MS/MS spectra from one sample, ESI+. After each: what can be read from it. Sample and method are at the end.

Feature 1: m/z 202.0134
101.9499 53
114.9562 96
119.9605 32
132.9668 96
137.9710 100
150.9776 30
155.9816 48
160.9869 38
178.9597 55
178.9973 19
Likely inorganic or metal-containing ion. Elutes at 15.9 min.

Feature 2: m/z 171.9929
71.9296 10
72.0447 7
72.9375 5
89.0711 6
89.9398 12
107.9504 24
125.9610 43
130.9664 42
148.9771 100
Probably not a sample metabolite as such: iron adduct ion, FeC4H8N2O2+. Elutes at 16.0 min.

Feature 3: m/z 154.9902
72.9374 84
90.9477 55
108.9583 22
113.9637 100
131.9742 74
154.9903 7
Likely inorganic or metal-containing ion. Elutes at 15.6 min.

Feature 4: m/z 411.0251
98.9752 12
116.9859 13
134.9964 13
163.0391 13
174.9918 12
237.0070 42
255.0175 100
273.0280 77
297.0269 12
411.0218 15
Likely metal adduct ion. Elutes at 15.7 min.

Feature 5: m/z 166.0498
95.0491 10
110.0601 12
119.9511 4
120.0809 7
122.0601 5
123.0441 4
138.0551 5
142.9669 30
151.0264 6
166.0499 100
Likely formula C8H7NO3 ([M+H]+, ion C8H8NO3+). Elutes at 15.9 min.

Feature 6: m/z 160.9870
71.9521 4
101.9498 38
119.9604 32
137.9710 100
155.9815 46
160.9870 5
Likely inorganic or metal-containing ion. Elutes at 15.8 min.

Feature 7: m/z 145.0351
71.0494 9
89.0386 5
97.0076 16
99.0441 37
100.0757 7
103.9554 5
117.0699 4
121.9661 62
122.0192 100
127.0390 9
Small ions: 99.0441 C5H7O2+. Elutes at 15.7 min.

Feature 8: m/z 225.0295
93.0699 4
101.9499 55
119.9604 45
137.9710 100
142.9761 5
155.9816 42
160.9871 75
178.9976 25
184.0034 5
Likely inorganic or metal-containing ion. Elutes at 15.7 min.

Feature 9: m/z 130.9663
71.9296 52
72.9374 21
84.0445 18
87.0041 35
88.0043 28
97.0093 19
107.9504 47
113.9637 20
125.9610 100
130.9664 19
Probably not a sample metabolite as such: iron adduct ion, FeC2H5NO2+. Elutes at 15.7 min.

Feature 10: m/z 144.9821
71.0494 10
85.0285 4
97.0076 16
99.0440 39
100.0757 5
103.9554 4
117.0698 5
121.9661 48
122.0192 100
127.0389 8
Unassigned. Elutes at 15.7 min.

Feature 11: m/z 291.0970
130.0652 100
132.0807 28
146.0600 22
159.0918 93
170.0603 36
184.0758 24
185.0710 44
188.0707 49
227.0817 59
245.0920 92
[M+H]+ of C14H14N2O5; best candidate, uncertain: Malonyltryptophan, O=C(O)CC(=O)NC(Cc1c[nH]c2ccccc12)C(=O)O. Likely class: Carboxylic acids and derivatives. Elutes at 15.7 min.
Fragment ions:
  245.0920 = C13H13N2O3+ (loss of CH2O2)
  227.0817 = C13H11N2O2+ (loss of CH2O2 + H2O)
  188.0707 = C11H10NO2+
  185.0710 = C11H9N2O+
  184.0758 = C12H10NO+
  170.0603 = C11H8NO+
  159.0918 = C10H11N2+
  146.0600 = C9H8NO+
  132.0807 = C9H10N+
  130.0652 = C9H8N+
Chance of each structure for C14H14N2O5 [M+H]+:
  Malonyltryptophan, O=C(O)CC(=O)NC(Cc1c[nH]c2ccccc12)C(=O)O (0.52)
  other (0.48)

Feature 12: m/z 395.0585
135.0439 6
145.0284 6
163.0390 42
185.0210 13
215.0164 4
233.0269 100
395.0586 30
[M+Na]+ of C15H16O11; best candidate, uncertain: 2-O-caffeoylglucaric acid, O=C(C=Cc1ccc(O)c(O)c1)OC(C(=O)O)C(O)C(O)C(O)C(=O)O. Likely class: Organooxygen compounds. Elutes at 15.7 min.
Fragment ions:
  395.0586 = precursor
  233.0269 = C6H10NaO8+
  215.0164 = C6H8NaO7+
  185.0210 = C9H6NaO3+
  163.0390 = C9H7O3+
  145.0284 = C9H5O2+
  135.0439 = C8H7O2+
Chance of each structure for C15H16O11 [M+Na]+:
  2-O-caffeoylglucaric acid, O=C(C=Cc1ccc(O)c(O)c1)OC(C(=O)O)C(O)C(O)C(O)C(=O)O (0.60)
  O=C(C=Cc1ccc(O)c(O)c1)OC(=O)C(O)C(O)C(O)C(O)C(=O)O (0.04)
  other (0.36)

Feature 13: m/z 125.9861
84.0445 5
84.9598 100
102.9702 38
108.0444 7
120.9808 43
Probably not a sample metabolite as such: calcium adduct ion, CaC3H4NO2+. Elutes at 15.8 min.

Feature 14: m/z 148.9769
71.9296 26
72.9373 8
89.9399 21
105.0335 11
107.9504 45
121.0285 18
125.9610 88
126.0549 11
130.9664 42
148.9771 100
Probably not a sample metabolite as such: iron adduct ion, FeC2H7NO3+. Elutes at 15.9 min.

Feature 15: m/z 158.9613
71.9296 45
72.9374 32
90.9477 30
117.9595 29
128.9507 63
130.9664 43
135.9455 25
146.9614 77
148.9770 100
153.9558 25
Likely inorganic or metal-containing ion. Elutes at 15.8 min.

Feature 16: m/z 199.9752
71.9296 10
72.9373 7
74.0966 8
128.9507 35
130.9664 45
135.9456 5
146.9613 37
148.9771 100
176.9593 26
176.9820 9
Likely inorganic or metal-containing ion. Elutes at 15.8 min.

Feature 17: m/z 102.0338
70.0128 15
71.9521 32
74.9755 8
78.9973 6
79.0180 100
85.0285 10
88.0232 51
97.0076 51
No confident match or formula. Elutes at 15.7 min.

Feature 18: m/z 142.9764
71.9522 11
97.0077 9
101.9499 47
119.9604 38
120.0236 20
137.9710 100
Likely inorganic or metal-containing ion. Elutes at 16.0 min.

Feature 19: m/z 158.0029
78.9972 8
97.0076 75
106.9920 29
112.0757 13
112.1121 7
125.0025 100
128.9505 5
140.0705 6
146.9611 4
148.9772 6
Unassigned. Elutes at 15.9 min.

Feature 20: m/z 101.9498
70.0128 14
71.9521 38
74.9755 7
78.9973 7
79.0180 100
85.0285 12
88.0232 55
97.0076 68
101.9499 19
Not annotated. Elutes at 15.7 min.

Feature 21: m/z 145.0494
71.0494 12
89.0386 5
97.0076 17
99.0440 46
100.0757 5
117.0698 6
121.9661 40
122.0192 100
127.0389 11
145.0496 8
The ion is C6H9O4+. Much of the strong signal is not assigned to this ion. Elutes at 15.8 min.

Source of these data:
Organism listed for the study: Solanum lycopersicum
MS platform: Q Exactive
Run details: method: Scherzo column, positive ESI, Q Exactive; extract: methanol-water (1:1)
Data set: Tomato Endophyte Positive Mode
MassIVE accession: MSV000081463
